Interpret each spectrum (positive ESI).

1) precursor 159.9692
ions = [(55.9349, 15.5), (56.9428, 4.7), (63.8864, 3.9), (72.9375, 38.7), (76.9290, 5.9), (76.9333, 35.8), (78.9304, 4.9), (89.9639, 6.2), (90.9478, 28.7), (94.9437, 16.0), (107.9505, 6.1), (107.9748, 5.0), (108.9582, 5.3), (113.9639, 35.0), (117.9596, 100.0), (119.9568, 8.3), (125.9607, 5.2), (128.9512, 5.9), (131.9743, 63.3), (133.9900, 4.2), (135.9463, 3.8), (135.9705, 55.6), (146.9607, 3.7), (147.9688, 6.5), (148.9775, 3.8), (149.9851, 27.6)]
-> Likely inorganic or metal-containing ion. (p = 0.80). RT 6.5 min.

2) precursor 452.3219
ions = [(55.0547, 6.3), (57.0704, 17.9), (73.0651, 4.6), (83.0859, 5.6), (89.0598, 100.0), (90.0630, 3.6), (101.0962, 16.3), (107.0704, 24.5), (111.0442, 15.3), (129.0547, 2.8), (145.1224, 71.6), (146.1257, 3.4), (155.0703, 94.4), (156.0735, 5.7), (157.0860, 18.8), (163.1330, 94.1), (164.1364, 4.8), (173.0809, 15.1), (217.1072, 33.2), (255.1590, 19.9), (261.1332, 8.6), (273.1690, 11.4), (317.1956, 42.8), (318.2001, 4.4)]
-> [M+NH4]+ of C22H42O8, probably Bis[2-(2-butoxyethoxy)ethyl] hexandioate, CCCCOCCOCCOC(=O)CCCCC(=O)OCCOCCOCCCC. (p = 0.71). RT 6.4 min.
Structure candidates for C22H42O8 [M+NH4]+, most likely first: Bis[2-(2-butoxyethoxy)ethyl] hexandioate, CCCCOCCOCCOC(=O)CCCCC(=O)OCCOCCOCCCC: 0.71 | bis[2-(2-butoxyethoxy)ethyl] 2-propylpropanedioate, CCCCOCCOCCOC(=O)C(CCC)C(=O)OCCOCCOCCCC: 0.03 | other: 0.26
Peaks: m/z 55.0547 C4H7+ | m/z 57.0704 C4H9+ | m/z 73.0651 C4H9O+ | m/z 83.0859 C6H11+ | m/z 89.0598 C4H9O2+ | m/z 101.0962 C6H13O+ | m/z 107.0704 C4H11O3+ | m/z 111.0442 C6H7O2+ | m/z 145.1224 C8H17O2+ | m/z 155.0703 C8H11O3+ | m/z 157.0860 C8H13O3+ | m/z 163.1330 C8H19O3+ | m/z 173.0809 C8H13O4+ | m/z 217.1072 C10H17O5+

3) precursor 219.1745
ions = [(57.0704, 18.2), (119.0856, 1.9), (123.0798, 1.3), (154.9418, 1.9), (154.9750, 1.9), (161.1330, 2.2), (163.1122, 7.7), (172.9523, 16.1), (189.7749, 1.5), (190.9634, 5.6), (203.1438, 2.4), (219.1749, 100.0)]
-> Likely formula C15H22O ([M+H]+, ion C15H23O+). (p = 0.89). RT 6.6 min.
Structure candidates for C15H22O [M+H]+, most likely first: 3,5-Di-tert-butylbenzaldehyde, CC(C)(C)c1cc(C=O)cc(C(C)(C)C)c1: 0.40 | other: 0.60
Peaks: m/z 57.0704 C4H9+ | m/z 119.0856 C9H11+ | m/z 123.0798 C8H11O+ (loss of C7H12) | m/z 161.1330 C12H17+ (loss of C3H6O) | m/z 163.1122 C11H15O+ (loss of C4H8) | m/z 203.1438 C14H19O+ (loss of CH4) | m/z 219.1749 precursor

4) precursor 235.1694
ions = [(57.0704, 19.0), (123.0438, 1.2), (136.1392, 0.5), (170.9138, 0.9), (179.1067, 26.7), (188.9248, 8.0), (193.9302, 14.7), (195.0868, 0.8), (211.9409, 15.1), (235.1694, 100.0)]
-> Likely formula C15H22O2 ([M+H]+, ion C15H23O2+). (p = 0.81). RT 6.3 min.
Structure candidates for C15H22O2 [M+H]+, most likely first: 3,5-Ditert-butyl-4-hydroxybenzaldehyde, CC(C)(C)c1cc(C=O)cc(C(C)(C)C)c1O: 0.21 | 3,5-Di-tert-butylsalicylaldehyde, CC(C)(C)c1cc(C=O)c(O)c(C(C)(C)C)c1: 0.13 | 3,5-Di-tert-butylbenzoic acid, CC(C)(C)c1cc(C(=O)O)cc(C(C)(C)C)c1: 0.06 | other: 0.60
Peaks: m/z 57.0704 C4H9+ | m/z 123.0438 C7H7O2+ | m/z 179.1067 C11H15O2+ (loss of C4H8) | m/z 235.1694 precursor

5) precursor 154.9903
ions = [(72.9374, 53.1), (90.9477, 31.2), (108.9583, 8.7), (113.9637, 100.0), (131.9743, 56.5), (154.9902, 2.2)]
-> Likely inorganic or metal-containing ion. (p = 0.80). RT 6.7 min.

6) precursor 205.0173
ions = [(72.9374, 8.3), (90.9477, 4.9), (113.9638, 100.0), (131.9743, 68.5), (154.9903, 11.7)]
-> Likely inorganic or metal-containing ion. (p = 0.80). RT 6.4 min.

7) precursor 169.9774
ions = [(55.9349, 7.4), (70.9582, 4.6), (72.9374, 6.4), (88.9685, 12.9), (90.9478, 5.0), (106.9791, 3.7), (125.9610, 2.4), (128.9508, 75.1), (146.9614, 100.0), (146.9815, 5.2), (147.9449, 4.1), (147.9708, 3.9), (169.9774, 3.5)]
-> Likely inorganic or metal-containing ion. (p = 0.80). RT 6.4 min.

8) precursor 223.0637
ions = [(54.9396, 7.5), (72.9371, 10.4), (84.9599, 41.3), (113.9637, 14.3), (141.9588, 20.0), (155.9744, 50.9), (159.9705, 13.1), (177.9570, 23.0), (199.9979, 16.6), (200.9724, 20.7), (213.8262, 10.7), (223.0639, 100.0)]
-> Likely inorganic or metal-containing ion. (p = 0.80). RT 6.4 min.

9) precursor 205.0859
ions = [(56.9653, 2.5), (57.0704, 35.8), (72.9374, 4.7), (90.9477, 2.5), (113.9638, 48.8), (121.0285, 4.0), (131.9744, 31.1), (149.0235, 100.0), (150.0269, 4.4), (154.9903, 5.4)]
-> [M+H-H2O]+ of C12H14O4, probably Monobutyl phthalate, CCCCOC(=O)c1ccccc1C(=O)O. Class: Benzene and substituted derivatives. (p = 0.74). RT 6.7 min.
Structure candidates for C12H14O4 [M+H-H2O]+, most likely first: Monobutyl phthalate, CCCCOC(=O)c1ccccc1C(=O)O: 0.74 | other: 0.26
Peaks: m/z 57.0704 C4H9+ | m/z 121.0285 C7H5O2+ (loss of C5H8O) | m/z 149.0235 C8H5O3+ (loss of C4H8)

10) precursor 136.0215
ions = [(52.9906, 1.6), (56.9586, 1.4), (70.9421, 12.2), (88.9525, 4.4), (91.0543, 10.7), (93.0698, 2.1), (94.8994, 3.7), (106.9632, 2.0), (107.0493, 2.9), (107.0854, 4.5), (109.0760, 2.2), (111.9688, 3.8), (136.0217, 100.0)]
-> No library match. Formula: undetermined. RT 6.6 min.

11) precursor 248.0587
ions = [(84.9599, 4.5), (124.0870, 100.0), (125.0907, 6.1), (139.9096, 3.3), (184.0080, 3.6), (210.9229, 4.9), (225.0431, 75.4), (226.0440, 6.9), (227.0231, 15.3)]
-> Likely siloxane background ion. (p = 0.95). RT 6.6 min.

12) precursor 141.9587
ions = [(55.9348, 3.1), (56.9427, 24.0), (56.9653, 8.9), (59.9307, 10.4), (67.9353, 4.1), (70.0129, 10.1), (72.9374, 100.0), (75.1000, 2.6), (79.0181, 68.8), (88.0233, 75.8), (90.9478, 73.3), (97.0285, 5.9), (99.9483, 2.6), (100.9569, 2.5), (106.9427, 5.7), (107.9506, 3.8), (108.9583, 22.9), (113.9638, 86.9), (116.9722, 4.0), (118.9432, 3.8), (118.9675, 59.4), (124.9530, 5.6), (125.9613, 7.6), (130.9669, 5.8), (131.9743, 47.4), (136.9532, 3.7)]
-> Likely inorganic or metal-containing ion. (p = 0.80). RT 6.3 min.

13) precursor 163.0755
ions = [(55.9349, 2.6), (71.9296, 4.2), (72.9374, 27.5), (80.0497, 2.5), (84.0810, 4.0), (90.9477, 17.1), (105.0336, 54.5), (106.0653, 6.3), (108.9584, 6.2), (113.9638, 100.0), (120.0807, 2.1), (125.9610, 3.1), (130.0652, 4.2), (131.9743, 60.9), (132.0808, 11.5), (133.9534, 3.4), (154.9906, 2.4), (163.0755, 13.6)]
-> Composition C10H11O2+; not identified further. Some main peaks are unassigned, so the spectrum may be mixed. RT 6.5 min.

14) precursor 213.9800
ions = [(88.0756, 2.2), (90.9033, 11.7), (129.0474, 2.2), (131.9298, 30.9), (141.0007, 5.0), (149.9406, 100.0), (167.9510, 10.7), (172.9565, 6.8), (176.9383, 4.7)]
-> Likely inorganic or metal-containing ion. (p = 0.80). RT 6.5 min.

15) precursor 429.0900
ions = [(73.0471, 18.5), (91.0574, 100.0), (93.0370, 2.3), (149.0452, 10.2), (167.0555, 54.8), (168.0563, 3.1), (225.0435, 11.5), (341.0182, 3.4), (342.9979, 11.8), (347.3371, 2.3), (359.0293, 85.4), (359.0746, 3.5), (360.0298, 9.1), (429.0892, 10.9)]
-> Likely siloxane background ion. (p = 0.95). RT 6.4 min.

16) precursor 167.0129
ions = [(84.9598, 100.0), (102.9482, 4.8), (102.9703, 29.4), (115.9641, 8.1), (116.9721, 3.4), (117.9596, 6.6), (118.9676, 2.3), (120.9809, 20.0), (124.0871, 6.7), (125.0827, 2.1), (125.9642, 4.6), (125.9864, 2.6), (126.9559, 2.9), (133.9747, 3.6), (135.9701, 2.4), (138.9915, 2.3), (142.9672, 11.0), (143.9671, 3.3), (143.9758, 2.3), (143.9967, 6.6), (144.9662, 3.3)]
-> Likely inorganic or metal-containing ion. (p = 0.80). RT 6.7 min.

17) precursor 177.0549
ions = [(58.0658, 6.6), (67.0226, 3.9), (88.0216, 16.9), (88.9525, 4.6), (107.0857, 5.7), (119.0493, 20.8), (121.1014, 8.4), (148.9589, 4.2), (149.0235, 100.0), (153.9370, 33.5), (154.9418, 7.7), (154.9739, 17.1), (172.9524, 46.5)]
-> Likely formula C10H8O3 ([M+H]+, ion C10H9O3+). A better scan would help confirm this. (p = 0.71). RT 6.6 min.
Structure candidates, most likely first: Monoethyl phthalate, CCOC(=O)c1ccccc1C(=O)O as [M+H-H2O]+: 0.04 | 7,8-dihydrocyclopenta[g][1,3]benzodioxol-6-one, O=C1CCc2c1ccc1c2OCO1 as [M+H]+: 0.04 | 6,7-dihydrocyclopenta[g][1,3]benzodioxol-8-one, O=C1CCc2ccc3c(c21)OCO3 as [M+H]+: 0.04 | other: 0.88
Peaks: m/z 119.0493 C8H7O+ (loss of C2H2O2) | m/z 149.0235 C8H5O3+ (loss of C2H4)

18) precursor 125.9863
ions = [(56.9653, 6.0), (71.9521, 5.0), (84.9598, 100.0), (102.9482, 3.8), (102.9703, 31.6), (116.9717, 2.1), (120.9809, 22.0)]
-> Reads as calcium adduct ion (CaC3H4NO2+). (p = 0.65). RT 6.3 min.

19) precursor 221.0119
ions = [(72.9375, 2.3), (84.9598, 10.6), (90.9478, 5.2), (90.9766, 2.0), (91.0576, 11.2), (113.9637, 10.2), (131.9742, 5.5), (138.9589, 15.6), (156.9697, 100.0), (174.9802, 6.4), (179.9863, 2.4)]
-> Likely inorganic or metal-containing ion. (p = 0.80). RT 6.5 min.

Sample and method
Mass spectrometer: Q Exactive
Method: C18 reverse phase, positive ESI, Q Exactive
Material: cholic acid conjugated with Phe
Run type: standard
Project: ONR Primary Bile acids
Tags: GNPS, Metabolomics, Bile acids
Repository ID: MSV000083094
